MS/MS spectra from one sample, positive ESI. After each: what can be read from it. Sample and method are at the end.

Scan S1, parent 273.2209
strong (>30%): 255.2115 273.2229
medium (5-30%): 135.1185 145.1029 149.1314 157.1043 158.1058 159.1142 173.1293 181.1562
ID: Formula: undetermined. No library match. Elutes at 3.9 min.

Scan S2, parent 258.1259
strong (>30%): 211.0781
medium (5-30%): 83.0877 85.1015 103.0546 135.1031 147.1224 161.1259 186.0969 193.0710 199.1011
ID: Fragments with one fitting formula: 103.0546 C8H7+, 85.1015 C6H13+. Formula: undetermined. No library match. Elutes at 4.6 min.

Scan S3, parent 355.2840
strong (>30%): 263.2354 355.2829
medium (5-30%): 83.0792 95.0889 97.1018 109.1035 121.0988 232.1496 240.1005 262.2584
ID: The ion is C21H39O4+. Possibly formed in the source. Elutes at 7.4 min.

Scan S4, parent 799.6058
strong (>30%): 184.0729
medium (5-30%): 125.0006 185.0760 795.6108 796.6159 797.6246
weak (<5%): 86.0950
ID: Tentative composition C45H85NO8P+. Elutes at 13.1 min.

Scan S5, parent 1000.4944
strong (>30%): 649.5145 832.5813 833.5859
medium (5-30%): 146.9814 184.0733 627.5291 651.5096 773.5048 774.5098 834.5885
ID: Formula: undetermined. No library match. Elutes at 13.5 min.

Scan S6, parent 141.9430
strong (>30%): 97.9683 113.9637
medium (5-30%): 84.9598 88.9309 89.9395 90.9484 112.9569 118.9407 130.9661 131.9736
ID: Reads as inorganic or metal-containing ion. Confidence 0.80. Elutes at 15.0 min.

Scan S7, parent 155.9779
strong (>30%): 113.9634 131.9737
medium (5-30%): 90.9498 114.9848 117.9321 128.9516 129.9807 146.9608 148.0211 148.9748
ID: Reads as inorganic or metal-containing ion. Confidence 0.65. Elutes at 15.0 min.

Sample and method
Source: Homo sapiens
Acquired on: maXis 4G
Preparation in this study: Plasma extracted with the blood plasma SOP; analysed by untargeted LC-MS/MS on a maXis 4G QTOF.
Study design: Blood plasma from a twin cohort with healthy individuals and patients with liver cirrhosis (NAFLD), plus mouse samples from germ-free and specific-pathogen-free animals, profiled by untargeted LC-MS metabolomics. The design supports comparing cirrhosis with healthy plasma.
Material: blood plasma
Clinical group: liver cirrhosis
Dataset: Nobel twin study blood plasma
MassIVE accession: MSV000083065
